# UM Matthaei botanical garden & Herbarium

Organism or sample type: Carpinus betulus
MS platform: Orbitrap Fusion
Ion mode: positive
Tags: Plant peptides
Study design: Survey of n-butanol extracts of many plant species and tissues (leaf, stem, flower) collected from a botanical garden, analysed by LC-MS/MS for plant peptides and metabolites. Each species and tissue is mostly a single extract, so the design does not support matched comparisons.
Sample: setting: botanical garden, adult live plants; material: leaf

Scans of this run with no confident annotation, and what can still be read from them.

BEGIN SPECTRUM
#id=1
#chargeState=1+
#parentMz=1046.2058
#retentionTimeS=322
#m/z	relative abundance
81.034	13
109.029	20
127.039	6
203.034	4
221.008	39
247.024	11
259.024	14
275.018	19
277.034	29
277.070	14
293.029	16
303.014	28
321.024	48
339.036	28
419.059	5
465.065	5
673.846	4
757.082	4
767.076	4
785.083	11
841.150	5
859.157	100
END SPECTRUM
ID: Best ion formula, uncertain: C45H44NO28+. Another ion of the same compound would help confirm this.
Fragment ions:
  81.034: C5H5O+
  109.029: C6H5O2+
  203.034: C11H7O4+
  247.024: C12H7O6+
  259.024: C13H7O6+
  275.018: C13H7O7+
  277.034: C13H9O7+
  277.070: C14H13O6+
  293.029: C13H9O8+
  321.024: C14H9O9+
  339.036: C14H11O10+
  465.065: C20H17O13+
  785.083: C34H25O22+
  859.157: C38H35O23+ (loss of C7H9NO5)

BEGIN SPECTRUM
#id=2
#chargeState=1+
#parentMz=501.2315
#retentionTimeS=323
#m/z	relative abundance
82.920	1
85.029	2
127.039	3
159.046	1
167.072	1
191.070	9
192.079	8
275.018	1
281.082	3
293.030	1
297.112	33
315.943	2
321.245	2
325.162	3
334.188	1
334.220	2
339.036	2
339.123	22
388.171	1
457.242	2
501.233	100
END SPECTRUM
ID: Best ion formula, uncertain: C24H37O11+. This scan alone may not settle the call.

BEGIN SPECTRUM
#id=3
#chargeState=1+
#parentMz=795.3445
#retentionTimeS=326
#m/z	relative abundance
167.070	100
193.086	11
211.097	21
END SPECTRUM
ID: Best ion formula, uncertain: C39H55O17+.
Fragment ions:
  167.070: C9H11O3+
  193.086: C11H13O3+
  211.097: C11H15O4+

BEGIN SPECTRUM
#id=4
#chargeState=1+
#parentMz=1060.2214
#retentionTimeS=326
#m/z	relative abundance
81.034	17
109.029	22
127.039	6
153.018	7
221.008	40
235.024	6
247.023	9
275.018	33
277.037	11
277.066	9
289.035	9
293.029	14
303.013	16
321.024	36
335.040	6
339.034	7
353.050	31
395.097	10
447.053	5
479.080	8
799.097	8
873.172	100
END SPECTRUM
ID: Best ion formula, uncertain: C46H46NO28+.
Fragment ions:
  81.034: C5H5O+
  109.029: C6H5O2+
  153.018: C7H5O4+
  235.024: C11H7O6+
  247.023: C12H7O6+
  275.018: C13H7O7+
  289.035: C14H9O7+
  293.029: C13H9O8+
  321.024: C14H9O9+
  335.040: C15H11O9+
  339.034: C14H11O10+
  353.050: C15H13O10+
  395.097: C18H19O10+
  479.080: C21H19O13+
  799.097: C35H27O22+
  873.172: C39H37O23+ (loss of C7H9NO5)

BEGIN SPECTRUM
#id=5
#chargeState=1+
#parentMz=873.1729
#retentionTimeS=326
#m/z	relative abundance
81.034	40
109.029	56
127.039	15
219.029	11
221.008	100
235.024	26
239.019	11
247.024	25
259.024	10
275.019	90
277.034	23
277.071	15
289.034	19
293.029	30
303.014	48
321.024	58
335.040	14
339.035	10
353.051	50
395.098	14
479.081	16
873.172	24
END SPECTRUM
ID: Small ions: 109.029 C6H5O2+, 81.034 C5H5O+.

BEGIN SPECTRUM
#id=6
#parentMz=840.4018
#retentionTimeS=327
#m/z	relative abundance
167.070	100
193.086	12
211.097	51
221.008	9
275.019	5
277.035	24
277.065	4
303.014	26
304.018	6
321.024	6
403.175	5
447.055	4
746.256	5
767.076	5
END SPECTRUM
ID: Best ion formula, uncertain: C39H63NNaO17+. Another ion of the same compound would help confirm this.
Fragment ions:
  167.070: C9H11O3+
  193.086: C11H13O3+
  211.097: C11H15O4+
  275.019: C13H7O7+
  277.035: C13H9O7+
  321.024: C14H9O9+

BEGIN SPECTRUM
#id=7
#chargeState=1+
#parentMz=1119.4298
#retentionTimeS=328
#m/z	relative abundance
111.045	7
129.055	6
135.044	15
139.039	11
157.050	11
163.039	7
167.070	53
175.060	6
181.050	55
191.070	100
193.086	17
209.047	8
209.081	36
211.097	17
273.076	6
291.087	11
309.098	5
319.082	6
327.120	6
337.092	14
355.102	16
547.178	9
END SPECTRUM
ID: Small ions: 129.055 C6H9O3+, 111.045 C6H7O2+.

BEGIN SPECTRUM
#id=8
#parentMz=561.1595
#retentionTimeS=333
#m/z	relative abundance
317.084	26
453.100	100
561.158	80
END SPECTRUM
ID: Best ion formula, uncertain: C25H30NaO13+. This scan alone may not settle the call.
Fragment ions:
  317.084: C11H18NaO9+
  453.100: C18H22NaO12+ (loss of C7H8O)
  561.158: C25H30NaO13+ (precursor)
Possible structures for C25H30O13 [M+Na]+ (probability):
  O=C(OCc1ccccc1)c1ccc(OC2OC(COC3OCC(O)C(O)C3O)C(O)C(O)C2O)cc1O: 8%
  O=C(OCc1ccccc1)c1c(O)cccc1OC1OC(CO)C(O)C(O)C1OC1OCC(O)(CO)C1O: 3%
  not listed: 89%

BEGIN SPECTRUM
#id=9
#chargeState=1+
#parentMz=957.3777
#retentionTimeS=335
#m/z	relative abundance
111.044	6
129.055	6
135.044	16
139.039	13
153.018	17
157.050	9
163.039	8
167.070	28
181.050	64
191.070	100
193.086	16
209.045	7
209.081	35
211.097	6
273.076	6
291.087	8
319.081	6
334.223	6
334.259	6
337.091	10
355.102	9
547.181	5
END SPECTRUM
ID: Small ions: 129.055 C6H9O3+, 111.044 C6H7O2+.

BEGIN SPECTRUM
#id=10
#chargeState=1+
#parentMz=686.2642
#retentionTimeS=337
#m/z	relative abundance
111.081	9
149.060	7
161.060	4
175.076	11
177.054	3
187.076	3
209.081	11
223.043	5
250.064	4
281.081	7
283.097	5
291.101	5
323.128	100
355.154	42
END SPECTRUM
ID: Best ion formula, uncertain: C31H44NO16+.
Fragment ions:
  111.081: C7H11O+
  149.060: C9H9O2+
  175.076: C11H11O2+
  209.081: C11H13O4+
  281.081: C17H13O4+
  283.097: C17H15O4+
  291.101: C19H15O3+
  323.128: C20H19O4+
  355.154: C21H23O5+

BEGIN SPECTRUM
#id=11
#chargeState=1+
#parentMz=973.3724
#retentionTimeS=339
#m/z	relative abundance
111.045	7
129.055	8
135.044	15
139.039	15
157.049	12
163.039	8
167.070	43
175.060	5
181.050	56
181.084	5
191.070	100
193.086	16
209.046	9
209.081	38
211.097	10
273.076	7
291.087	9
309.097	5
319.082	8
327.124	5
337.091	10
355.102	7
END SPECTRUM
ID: Small ions: 139.039 C7H7O3+, 129.055 C6H9O3+, 111.045 C6H7O2+.

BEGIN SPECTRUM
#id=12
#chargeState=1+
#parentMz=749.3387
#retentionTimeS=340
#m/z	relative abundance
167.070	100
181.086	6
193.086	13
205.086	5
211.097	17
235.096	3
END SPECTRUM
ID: Formula candidates: C38H53O15+, score 0.82. Top candidate: [M+H]+ of C38H52O15. Under C38H53O15+: peaks explained: 211.097 C11H15O4+, 205.086 C12H13O3+, 193.086 C11H13O3+, 181.086 C10H13O3+, 167.070 C9H11O3+.

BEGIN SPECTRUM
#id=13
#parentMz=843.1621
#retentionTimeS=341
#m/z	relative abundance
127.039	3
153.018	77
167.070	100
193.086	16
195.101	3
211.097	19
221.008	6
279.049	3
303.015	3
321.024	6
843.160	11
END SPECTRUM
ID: Best ion formula, uncertain: C38H35O22+. This scan alone may not settle the call.
Fragment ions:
  153.018: C7H5O4+
  167.070: C9H11O3+
  193.086: C11H13O3+
  211.097: C11H15O4+
  321.024: C14H9O9+
  843.160: C38H35O22+ (precursor)

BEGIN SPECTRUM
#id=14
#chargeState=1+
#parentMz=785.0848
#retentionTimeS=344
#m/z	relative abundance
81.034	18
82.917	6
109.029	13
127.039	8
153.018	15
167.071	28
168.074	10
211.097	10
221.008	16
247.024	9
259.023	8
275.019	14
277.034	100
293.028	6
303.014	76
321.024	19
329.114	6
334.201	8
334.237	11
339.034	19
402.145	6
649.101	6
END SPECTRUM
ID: Likely formula C34H24O22 ([M+H]+, ion C34H25O22+). Likely class: Tannins.
Fragment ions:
  81.034: C5H5O+
  109.029: C6H5O2+
  153.018: C7H5O4+
  167.071: C9H11O3+
  247.024: C12H7O6+
  259.023: C13H7O6+
  275.019: C13H7O7+
  277.034: C13H9O7+
  293.028: C13H9O8+
  321.024: C14H9O9+
  339.034: C14H11O10+
Possible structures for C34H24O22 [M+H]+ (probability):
  Pedunculagin, O=C1OCC2OC(O)C3OC(=O)c4cc(O)c(O)c(O)c4-c4c(cc(O)c(O)c4O)C(=O)OC3C2OC(=O)c2cc(O)c(O)c(O)c2-c2c1cc(O)c(O)c2O: 30%
  not listed: 70%

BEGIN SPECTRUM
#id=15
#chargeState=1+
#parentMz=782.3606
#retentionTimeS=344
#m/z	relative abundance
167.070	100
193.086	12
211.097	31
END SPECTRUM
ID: Best ion formula, uncertain: C38H56NO16+.
Fragment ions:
  167.070: C9H11O3+
  193.086: C11H13O3+
  211.097: C11H15O4+
